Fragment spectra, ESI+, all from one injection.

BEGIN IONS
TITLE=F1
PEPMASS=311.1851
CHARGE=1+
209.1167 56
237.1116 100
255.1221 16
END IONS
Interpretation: C17H27O5+; most likely C17H26O5 as [M+H]+. No structure assigned. Estimated probability 0.83. RT = 484 s.
Peak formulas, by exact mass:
  255.1221: C13H19O5+ (loss of C4H8)
  237.1116: C13H17O4+ (loss of C4H10O)
  209.1167: C12H17O3+

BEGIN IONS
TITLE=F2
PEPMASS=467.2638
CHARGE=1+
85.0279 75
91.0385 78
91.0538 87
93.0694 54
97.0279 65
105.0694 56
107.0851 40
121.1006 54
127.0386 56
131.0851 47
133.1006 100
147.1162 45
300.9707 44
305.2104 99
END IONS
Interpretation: Probably MGMG 16:4, C25H40O9, as [M+H-H2O]+. Estimated probability 0.78. RT = 484 s.
Peak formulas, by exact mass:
  305.2104: C19H29O3+
  147.1162: C11H15+
  131.0851: C10H11+
  127.0386: C6H7O3+
  121.1006: C9H13+
  107.0851: C8H11+
  105.0694: C8H9+
  97.0279: C5H5O2+
  93.0694: C7H9+
  91.0538: C7H7+
  91.0385: C3H7O3+
  85.0279: C4H5O2+

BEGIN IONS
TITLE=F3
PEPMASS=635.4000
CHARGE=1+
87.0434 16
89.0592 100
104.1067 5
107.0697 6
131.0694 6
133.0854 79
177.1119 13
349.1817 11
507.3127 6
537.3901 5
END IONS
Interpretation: Best ion formula, uncertain: C30H60NaO12+. This ion alone may not settle the call. Estimated probability 0.63. RT = 486 s.
Peak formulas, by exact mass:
  349.1817: C14H30NaO8+
  177.1119: C8H17O4+
  131.0694: C6H11O3+
  107.0697: C4H11O3+
  89.0592: C4H9O2+
  87.0434: C4H7O2+

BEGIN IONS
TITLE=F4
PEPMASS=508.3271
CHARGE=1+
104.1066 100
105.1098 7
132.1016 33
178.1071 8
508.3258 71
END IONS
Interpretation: [M+H]+ of C28H45NO7; probably CCC=CCC=CCC=CCC=CCC=CCC(=O)OCC(O)COC(OCC[N+](C)(C)C)C(=O)[O-] or a near isomer. Estimated probability 0.71. RT = 488 s.
Candidates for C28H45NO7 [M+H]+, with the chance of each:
  CCC=CCC=CCC=CCC=CCC=CCC(=O)OCC(O)COC(OCC[N+](C)(C)C)C(=O)[O-], p=71%
  something else, p=29%
Peak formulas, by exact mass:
  508.3258: C28H46NO7+ precursor
  178.1071: C7H16NO4+
  132.1016: C6H14NO2+
  104.1066: C5H14NO+

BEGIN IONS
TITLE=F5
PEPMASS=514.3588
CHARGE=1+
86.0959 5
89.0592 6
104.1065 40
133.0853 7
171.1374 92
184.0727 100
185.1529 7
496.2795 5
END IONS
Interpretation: Small ions: 171.1374 C10H19O2+, 104.1065 C5H14NO+, 89.0592 C4H9O2+. Commonly read as 104.1065 (choline), though other structures fit. RT = 495 s

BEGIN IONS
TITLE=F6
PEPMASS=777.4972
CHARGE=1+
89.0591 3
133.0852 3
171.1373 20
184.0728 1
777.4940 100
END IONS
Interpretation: Small ions: 171.1373 C10H19O2+, 89.0591 C4H9O2+. RT = 499 s

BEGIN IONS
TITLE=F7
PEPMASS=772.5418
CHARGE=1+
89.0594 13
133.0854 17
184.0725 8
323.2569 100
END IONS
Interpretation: Best ion formula, uncertain: C38H78NO14+. This ion alone may not settle the call. Estimated probability 0.54. RT = 500 s.
Peak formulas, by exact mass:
  323.2569: C20H35O3+
  89.0594: C4H9O2+

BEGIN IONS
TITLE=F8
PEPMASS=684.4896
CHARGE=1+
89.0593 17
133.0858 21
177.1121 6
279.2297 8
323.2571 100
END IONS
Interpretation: Small ions: 89.0593 C4H9O2+. Commonly read as 89.0593 (polyethylene glycol unit), though other structures fit. RT = 501 s

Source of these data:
Source given for the study: environmental samples
Mass spectrometer: LTQ Orbitrap Elite
Preparation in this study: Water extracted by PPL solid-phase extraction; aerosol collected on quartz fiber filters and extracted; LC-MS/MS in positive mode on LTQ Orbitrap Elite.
Material: seawater or river water
Extract: PPL solid-phase extraction
Latitude and longitude as deposited: 32.58 N, 117.14 W
Site: Imperial Beach
Setting: pier ocean water
Method: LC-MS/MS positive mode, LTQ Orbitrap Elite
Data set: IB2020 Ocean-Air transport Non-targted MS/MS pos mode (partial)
